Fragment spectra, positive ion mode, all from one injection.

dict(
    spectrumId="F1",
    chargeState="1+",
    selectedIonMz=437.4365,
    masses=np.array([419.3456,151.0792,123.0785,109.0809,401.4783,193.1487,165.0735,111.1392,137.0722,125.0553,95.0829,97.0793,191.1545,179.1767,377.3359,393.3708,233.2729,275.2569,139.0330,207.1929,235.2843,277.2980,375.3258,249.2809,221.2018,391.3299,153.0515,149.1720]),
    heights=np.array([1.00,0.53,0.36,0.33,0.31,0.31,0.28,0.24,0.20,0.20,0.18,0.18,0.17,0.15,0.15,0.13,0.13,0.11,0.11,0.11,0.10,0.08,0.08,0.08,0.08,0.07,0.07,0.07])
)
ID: Composition C29H57O2+; not identified further. This scan alone may not settle the call. Much of the strong signal is not assigned to this ion. Eluted at 13.5 min.

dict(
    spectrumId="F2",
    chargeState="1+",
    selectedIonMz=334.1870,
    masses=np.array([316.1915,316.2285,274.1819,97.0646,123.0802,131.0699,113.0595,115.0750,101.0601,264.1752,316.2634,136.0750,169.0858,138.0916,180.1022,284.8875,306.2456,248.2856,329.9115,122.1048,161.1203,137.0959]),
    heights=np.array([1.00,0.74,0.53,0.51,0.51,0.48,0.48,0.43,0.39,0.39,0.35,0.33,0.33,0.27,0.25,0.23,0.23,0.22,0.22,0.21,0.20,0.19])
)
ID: Ion formula probably C15H28NO7+. The call may need more than this one scan. Eluted at 13.5 min.

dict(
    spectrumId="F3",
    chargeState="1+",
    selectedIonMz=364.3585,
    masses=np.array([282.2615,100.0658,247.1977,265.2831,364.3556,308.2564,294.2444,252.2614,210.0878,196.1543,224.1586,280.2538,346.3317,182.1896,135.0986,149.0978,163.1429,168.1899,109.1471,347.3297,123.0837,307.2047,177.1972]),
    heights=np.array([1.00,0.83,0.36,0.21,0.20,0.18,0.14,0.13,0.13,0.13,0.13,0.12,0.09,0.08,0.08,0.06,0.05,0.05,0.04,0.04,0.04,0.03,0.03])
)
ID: Ion formula probably C24H46NO+. This scan alone may not settle the call. Much of the strong signal is not assigned to this ion. Eluted at 13.5 min.

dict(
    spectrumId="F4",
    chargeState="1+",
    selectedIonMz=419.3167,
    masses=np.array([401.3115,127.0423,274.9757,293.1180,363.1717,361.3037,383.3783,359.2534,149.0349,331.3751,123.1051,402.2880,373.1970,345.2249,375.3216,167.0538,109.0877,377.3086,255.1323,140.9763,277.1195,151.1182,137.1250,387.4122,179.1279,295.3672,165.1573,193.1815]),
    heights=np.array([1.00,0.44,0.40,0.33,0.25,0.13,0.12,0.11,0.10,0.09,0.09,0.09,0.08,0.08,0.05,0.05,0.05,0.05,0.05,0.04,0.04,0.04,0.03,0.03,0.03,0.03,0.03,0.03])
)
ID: Ion formula probably C26H43O4+. Much of the strong signal is not assigned to this ion. Eluted at 13.6 min.

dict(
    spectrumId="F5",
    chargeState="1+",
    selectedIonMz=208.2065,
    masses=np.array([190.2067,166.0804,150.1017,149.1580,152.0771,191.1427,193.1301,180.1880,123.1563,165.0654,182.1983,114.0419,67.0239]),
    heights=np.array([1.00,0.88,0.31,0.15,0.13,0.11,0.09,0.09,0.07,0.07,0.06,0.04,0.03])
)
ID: Ion formula probably C14H26N+. Much of the strong signal is not assigned to this ion. Eluted at 13.5 min.

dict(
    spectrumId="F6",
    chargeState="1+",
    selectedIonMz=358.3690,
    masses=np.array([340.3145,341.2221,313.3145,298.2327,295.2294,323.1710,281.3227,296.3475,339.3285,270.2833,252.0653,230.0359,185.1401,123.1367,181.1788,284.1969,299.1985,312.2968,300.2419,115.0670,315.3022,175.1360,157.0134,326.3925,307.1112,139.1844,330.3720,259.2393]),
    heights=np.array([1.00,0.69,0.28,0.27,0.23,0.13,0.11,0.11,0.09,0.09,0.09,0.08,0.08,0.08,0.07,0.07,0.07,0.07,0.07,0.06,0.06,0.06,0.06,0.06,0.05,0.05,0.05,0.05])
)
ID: Ion formula probably C22H48NO2+. Much of the strong signal is not assigned to this ion. Eluted at 13.5 min.

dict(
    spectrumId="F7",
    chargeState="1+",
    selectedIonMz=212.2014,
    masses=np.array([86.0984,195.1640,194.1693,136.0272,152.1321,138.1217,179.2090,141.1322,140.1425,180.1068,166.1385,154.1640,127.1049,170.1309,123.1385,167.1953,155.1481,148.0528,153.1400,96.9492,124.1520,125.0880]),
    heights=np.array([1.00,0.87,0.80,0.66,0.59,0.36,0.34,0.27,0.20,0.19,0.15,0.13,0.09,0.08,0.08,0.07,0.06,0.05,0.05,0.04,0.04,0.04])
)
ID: Ion formula probably C13H26NO+. Much of the strong signal is not assigned to this ion. Eluted at 13.5 min.

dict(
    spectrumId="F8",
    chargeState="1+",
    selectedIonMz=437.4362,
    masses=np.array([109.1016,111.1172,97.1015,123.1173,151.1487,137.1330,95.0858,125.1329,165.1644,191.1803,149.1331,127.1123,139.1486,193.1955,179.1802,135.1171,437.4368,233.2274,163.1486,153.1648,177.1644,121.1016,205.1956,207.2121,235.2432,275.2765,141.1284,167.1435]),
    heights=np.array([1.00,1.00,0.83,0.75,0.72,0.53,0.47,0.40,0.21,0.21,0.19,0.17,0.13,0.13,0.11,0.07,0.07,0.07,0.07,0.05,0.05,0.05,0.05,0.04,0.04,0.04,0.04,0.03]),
    ion=["C8H13+","C8H15+","C7H13+","C9H15+","C11H19+","C10H17+","C7H11+","C9H17+","C12H21+","C14H23+","C11H17+","C8H15O+","C10H19+","C14H25+","C13H23+","C10H15+","C29H57O2+ precursor","C17H29+","C12H19+","C11H21+","C13H21+","C9H13+","C15H25+","C15H27+","C17H31+","","",""]
)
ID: C29H57O2+; most likely C29H56O2 as [M+H]+. No structure assigned. Eluted at 13.3 min.

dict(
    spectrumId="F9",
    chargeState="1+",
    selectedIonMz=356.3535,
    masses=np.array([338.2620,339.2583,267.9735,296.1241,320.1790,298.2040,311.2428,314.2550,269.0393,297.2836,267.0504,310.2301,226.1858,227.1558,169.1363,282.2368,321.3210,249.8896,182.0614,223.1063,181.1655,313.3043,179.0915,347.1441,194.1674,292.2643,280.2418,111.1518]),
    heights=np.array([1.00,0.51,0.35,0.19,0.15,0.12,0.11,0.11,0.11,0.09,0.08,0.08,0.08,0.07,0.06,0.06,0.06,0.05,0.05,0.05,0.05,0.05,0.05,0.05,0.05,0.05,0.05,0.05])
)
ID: Ion formula probably C22H46NO2+. Much of the strong signal is not assigned to this ion. Eluted at 13.4 min.

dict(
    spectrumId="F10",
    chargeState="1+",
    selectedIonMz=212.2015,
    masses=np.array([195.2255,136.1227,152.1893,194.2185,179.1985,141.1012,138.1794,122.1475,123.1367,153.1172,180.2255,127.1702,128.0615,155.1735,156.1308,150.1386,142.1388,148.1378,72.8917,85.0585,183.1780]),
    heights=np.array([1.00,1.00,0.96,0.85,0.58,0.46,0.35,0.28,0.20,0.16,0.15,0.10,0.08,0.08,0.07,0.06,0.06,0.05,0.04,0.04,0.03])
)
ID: Ion formula probably C13H26NO+. Much of the strong signal is not assigned to this ion. Eluted at 13.2 min.

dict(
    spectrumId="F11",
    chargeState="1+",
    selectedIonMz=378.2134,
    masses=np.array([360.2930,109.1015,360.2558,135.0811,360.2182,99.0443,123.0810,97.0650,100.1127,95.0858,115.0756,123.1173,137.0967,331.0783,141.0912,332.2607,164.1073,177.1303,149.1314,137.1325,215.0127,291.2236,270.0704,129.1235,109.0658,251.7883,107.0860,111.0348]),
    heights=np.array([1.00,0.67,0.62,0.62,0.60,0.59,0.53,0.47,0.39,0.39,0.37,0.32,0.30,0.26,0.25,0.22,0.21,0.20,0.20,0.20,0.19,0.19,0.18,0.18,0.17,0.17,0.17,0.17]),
    ion=["","C8H13+","","C9H11O+","","C5H7O2+","C8H11O+","C6H9O+","","C7H11+","C6H11O2+","C9H15+","C9H13O+","","C8H13O2+","","C10H14NO+","","","C10H17+","","","","","C7H9O+","","C8H11+",""]
)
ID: Ion formula probably C17H32NO8+. The call may need more than this one scan. Eluted at 13.4 min.

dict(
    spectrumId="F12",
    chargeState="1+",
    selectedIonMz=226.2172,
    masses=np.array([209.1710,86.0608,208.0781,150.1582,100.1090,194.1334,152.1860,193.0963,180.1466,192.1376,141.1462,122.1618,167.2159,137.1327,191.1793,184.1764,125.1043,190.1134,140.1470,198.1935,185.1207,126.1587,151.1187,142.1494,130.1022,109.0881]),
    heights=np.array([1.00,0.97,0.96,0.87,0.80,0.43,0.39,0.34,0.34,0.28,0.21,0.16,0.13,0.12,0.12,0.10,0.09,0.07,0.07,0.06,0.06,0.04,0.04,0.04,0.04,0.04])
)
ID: Ion formula probably C14H28NO+. Much of the strong signal is not assigned to this ion. Eluted at 13.4 min.

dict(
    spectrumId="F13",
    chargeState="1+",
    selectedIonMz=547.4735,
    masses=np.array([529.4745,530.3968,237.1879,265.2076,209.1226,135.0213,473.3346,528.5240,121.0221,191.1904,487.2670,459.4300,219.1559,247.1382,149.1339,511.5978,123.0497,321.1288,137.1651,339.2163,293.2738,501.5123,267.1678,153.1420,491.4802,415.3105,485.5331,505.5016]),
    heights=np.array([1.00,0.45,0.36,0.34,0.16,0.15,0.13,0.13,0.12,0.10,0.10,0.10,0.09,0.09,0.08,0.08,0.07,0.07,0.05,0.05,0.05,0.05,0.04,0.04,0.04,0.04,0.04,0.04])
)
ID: Composition C35H63O4+; not identified further. This scan alone may not settle the call. Much of the strong signal is not assigned to this ion. Eluted at 13.2 min.

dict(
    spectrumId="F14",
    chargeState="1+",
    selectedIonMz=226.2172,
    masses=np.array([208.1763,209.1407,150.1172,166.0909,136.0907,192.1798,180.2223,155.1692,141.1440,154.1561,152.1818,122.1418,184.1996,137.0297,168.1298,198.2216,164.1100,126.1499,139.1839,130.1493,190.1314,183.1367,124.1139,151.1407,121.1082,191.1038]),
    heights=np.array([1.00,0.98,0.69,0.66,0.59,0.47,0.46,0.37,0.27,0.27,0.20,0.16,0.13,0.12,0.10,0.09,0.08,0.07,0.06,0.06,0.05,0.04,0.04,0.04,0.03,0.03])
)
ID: Ion formula probably C14H28NO+. This ion alone may not settle the call. Much of the strong signal is not assigned to this ion. Eluted at 13.2 min.

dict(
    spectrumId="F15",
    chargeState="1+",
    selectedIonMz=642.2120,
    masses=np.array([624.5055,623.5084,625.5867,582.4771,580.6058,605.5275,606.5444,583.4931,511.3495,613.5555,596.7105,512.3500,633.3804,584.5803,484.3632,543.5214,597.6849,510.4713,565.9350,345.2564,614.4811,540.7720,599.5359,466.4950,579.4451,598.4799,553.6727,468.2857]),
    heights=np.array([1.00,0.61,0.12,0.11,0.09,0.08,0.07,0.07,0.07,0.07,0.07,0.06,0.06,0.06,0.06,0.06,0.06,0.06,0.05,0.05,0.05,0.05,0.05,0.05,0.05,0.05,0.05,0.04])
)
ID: Likely siloxane background ion. This scan alone may not settle the call. Eluted at 13.5 min.

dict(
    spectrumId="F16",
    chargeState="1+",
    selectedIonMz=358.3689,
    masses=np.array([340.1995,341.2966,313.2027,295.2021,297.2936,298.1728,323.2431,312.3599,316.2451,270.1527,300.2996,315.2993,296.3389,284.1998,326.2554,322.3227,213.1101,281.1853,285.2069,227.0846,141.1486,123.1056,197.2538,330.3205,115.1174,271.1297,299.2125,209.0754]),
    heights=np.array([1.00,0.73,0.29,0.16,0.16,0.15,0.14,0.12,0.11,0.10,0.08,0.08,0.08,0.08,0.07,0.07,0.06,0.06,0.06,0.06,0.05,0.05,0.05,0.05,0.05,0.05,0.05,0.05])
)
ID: Ion formula probably C22H48NO2+. Much of the strong signal is not assigned to this ion. Eluted at 13.2 min.

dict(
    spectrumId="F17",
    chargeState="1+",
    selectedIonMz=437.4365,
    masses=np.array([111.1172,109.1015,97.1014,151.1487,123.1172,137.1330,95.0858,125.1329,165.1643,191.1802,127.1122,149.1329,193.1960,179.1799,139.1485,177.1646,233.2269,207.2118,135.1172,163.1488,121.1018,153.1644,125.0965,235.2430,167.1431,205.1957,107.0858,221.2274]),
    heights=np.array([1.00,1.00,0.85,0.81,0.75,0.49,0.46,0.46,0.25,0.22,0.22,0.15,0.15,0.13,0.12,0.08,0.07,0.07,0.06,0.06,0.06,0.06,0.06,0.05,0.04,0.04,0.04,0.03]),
    ion=["C8H15+","C8H13+","C7H13+","C11H19+","C9H15+","C10H17+","C7H11+","C9H17+","C12H21+","C14H23+","C8H15O+","C11H17+","C14H25+","C13H23+","C10H19+","C13H21+","C17H29+","C15H27+","C10H15+","C12H19+","C9H13+","C11H21+","C8H13O+","C17H31+","C11H19O+","C15H25+","",""]
)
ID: C29H57O2+; most likely C29H56O2 as [M+H]+. No structure assigned. Eluted at 13.5 min.

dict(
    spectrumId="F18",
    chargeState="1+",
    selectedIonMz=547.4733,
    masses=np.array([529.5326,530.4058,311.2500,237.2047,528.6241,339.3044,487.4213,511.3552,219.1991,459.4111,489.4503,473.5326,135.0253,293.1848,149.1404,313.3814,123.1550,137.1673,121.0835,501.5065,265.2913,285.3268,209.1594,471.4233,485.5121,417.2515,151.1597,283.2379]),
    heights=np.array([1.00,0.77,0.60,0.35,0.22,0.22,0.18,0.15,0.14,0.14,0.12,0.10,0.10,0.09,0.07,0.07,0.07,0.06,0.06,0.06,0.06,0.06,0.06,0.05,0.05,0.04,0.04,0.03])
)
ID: Composition C35H63O4+; not identified further. This scan alone may not settle the call. Much of the strong signal is not assigned to this ion. Eluted at 13.5 min.

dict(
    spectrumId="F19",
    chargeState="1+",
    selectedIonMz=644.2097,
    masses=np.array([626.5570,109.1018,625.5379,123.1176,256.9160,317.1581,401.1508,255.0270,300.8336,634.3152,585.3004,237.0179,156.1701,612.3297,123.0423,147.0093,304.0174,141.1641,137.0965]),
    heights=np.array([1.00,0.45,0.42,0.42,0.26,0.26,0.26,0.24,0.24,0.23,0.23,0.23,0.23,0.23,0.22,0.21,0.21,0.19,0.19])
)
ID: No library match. Formula: undetermined. Low-mass fragments fit 141.1641 C10H21+, 123.1176 C9H15+, 109.1018 C8H13+. Eluted at 13.4 min.

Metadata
Source: Homo sapiens
MS platform: LTQ Orbitrap Velos
Preparation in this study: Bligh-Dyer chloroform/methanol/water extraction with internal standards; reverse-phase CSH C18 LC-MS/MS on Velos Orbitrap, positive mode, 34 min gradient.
Sample metadata: strain: HEK293T-ACE2; treatment: mock infection; time: 24 h; material: cells
Data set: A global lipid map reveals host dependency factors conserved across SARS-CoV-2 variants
